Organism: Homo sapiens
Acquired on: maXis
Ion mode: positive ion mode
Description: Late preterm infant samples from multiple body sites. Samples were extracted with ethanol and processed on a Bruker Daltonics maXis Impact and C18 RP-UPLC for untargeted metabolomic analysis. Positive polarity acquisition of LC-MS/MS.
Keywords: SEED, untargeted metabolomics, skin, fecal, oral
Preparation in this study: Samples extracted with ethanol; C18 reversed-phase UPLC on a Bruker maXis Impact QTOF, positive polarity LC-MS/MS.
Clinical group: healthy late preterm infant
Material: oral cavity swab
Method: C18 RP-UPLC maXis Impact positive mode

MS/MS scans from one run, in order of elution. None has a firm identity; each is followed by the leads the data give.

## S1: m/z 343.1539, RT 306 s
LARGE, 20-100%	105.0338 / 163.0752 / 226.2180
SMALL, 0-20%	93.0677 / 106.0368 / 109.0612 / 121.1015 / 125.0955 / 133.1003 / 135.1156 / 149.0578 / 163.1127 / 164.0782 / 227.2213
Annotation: [M+H]+ of C20H22O5; a weak lead is Di(propylene glycol) dibenzoate, CC(COCC(C)OC(=O)c1ccccc1)OC(=O)c1ccccc1 or something close to it.
Candidates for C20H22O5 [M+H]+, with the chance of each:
- Di(propylene glycol) dibenzoate, CC(COCC(C)OC(=O)c1ccccc1)OC(=O)c1ccccc1, p=14%
- other, p=86%
Assigned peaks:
- 163.1127 C11H15O+
- 163.0752 C10H11O2+
- 121.1015 C9H13+
- 105.0338 C7H5O+

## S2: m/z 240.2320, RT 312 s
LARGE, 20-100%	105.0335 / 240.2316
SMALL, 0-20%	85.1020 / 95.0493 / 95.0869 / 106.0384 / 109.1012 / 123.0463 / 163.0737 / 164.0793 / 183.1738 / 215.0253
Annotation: Ion formula probably C15H30NO+. A better scan would help confirm this.

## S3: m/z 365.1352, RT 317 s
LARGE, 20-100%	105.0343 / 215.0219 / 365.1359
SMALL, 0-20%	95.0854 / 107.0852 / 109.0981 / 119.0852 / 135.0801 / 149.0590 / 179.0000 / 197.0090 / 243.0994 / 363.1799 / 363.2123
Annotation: Ion formula probably C20H22NaO5+. A better scan would help confirm this.
Assigned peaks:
- 365.1359 C20H22NaO5+ (precursor)
- 243.0994 C13H16NaO3+
- 149.0590 C7H10NaO2+
- 135.0801 C9H11O+
- 119.0852 C9H11+
- 107.0852 C8H11+
- 105.0343 C7H5O+
- 95.0854 C7H11+

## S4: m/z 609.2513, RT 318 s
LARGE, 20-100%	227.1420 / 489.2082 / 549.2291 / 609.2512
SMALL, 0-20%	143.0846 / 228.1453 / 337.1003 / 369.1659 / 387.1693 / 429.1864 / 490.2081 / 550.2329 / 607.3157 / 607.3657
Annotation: Ion formula probably C28H42NaO13+. A better scan would help confirm this.

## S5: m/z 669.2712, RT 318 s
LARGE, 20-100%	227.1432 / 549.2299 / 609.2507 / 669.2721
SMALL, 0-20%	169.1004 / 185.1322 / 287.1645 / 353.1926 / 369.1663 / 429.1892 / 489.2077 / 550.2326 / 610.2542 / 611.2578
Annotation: Ion formula probably C30H46NaO15+. A better scan would help confirm this.

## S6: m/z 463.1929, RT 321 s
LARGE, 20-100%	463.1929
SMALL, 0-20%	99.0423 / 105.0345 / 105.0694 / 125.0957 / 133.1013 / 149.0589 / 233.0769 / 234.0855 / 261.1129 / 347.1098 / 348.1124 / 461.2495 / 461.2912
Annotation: Ion C22H32NaO9+, likely [M+Na]+ of C22H32O9; structure open.
Assigned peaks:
- 463.1929 C22H32NaO9+ (precursor)
- 347.1098 C16H20NaO7+
- 149.0589 C7H10NaO2+
- 133.1013 C10H13+
- 125.0957 C8H13O+
- 105.0694 C8H9+
- 105.0345 C7H5O+
- 99.0423 C3H8NaO2+

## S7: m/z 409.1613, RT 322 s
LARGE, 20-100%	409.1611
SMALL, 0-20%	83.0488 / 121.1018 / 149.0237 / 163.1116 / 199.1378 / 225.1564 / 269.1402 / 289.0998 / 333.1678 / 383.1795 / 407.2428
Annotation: Ion formula probably C22H26NaO6+. A better scan would help confirm this.

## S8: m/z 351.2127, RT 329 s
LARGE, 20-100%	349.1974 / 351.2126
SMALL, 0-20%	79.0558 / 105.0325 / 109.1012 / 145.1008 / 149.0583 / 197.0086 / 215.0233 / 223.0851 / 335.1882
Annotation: Fragments with one fitting formula: 109.1012 C8H13+, 79.0558 C6H7+.

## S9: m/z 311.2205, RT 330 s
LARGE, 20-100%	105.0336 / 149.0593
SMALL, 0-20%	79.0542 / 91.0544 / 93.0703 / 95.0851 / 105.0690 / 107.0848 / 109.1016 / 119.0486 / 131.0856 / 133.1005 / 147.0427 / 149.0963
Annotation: Fragments with one fitting formula: 109.1016 C8H13+, 93.0703 C7H9+, 91.0544 C7H7+, 79.0542 C6H7+.

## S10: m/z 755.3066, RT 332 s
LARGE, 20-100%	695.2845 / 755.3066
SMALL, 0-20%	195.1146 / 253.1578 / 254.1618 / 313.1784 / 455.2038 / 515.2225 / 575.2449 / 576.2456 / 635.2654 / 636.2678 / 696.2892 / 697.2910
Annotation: Precursor loses C2H4O2 to 695.2845, C6H12O6 to 575.2449.

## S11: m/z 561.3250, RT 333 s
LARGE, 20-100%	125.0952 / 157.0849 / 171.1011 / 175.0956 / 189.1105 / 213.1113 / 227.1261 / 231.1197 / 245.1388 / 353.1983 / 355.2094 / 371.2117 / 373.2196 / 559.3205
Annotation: No annotation.

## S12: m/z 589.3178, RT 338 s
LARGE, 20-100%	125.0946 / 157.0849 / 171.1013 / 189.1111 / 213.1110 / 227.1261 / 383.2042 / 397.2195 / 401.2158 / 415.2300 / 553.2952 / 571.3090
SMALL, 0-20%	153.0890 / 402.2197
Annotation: Precursor loses H2O to 571.3090, 2 H2O to 553.2952.

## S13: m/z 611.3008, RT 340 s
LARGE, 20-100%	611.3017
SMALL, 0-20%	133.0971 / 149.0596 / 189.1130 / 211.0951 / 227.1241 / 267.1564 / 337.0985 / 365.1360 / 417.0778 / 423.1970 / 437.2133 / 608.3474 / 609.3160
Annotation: Fragments with one fitting formula: 133.0971 C5H13N2O2+.

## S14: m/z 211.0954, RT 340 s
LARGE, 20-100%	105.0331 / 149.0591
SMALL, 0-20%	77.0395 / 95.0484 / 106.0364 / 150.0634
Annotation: Ion formula probably C9H16NaO4+. The call may need more than this one scan.
Assigned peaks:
- 149.0591 C7H10NaO2+
- 105.0331 C7H5O+

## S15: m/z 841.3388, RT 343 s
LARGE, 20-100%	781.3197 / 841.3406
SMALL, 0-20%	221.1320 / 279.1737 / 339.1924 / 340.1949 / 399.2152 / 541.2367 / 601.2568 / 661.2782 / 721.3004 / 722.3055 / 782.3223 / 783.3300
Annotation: Precursor loses C2H4O2 to 781.3197, C6H12O6 to 661.2782.

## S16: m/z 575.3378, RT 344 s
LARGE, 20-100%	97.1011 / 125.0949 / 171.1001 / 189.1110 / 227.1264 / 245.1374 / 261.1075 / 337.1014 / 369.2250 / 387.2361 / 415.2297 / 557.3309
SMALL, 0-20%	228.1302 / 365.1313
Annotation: Fragments with one fitting formula: 97.1011 C7H13+.

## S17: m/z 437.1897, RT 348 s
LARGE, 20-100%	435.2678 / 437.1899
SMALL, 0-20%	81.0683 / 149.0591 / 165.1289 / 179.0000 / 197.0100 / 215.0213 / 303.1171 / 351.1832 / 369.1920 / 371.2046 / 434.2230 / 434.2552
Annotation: Fragments with one fitting formula: 165.1289 C11H17O+.

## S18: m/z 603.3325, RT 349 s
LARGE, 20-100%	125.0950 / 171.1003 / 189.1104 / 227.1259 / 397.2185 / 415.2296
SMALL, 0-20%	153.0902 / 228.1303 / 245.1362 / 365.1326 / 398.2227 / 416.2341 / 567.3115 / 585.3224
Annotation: Precursor loses H2O to 585.3224, 2 H2O to 567.3115.

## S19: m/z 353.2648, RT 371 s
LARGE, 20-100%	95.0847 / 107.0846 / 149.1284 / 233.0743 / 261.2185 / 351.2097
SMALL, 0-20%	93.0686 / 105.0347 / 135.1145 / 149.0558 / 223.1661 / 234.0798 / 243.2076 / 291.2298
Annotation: Fragments with one fitting formula: 149.1284 C6H17N2O2+.

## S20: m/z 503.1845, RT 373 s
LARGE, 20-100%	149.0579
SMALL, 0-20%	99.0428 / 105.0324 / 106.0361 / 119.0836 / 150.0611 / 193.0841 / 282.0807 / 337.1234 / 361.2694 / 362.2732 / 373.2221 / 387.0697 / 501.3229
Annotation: Formula candidates: C24H33NaO8P+, score 0.22.

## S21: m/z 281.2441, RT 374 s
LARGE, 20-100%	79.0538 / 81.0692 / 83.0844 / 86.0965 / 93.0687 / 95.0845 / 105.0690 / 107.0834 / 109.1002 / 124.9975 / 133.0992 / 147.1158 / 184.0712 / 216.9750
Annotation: Unassigned.

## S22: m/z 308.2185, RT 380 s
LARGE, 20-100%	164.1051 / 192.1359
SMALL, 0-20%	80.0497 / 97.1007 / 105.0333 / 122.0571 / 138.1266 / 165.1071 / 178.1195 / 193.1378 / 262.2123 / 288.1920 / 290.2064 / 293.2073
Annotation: Precursor loses H2O to 290.2064. Fragments with one fitting formula: 80.0497 C5H6N+.

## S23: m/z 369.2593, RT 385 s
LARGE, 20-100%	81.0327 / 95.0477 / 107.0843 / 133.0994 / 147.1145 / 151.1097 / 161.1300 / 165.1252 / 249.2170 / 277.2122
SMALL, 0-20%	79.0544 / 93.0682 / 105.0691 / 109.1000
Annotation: Fragments with one fitting formula: 79.0544 C6H7+.

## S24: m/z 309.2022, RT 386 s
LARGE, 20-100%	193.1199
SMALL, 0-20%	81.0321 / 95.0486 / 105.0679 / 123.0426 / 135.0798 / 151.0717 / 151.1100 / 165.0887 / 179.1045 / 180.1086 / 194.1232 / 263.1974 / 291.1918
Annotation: Formula candidates: C13H29N2O6+, score 0.10.

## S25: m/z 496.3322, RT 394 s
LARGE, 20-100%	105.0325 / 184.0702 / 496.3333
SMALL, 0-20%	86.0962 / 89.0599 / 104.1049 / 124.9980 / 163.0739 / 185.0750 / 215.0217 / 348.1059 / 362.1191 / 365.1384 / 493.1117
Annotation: Fragments with one fitting formula: 89.0599 C4H9O2+, 86.0962 C5H12N+.

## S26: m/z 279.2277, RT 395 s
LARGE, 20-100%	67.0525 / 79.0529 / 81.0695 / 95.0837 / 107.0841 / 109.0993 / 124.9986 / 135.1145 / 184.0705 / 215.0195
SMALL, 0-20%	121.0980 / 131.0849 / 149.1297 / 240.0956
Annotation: Unassigned.

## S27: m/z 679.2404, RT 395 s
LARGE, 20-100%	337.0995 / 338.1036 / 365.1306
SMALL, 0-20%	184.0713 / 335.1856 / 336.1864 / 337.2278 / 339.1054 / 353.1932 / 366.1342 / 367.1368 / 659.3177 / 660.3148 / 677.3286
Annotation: Formula candidates: C34H40NaO13+, score 0.20.

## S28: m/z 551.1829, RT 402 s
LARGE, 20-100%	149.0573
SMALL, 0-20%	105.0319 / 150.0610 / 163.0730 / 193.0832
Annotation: Formula candidates: C28H33NaO8P+, score 0.11.

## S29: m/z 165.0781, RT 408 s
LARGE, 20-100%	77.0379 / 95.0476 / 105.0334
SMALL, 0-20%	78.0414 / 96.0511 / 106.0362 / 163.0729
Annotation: Formula candidates: C7H9N4O+, score 0.89.
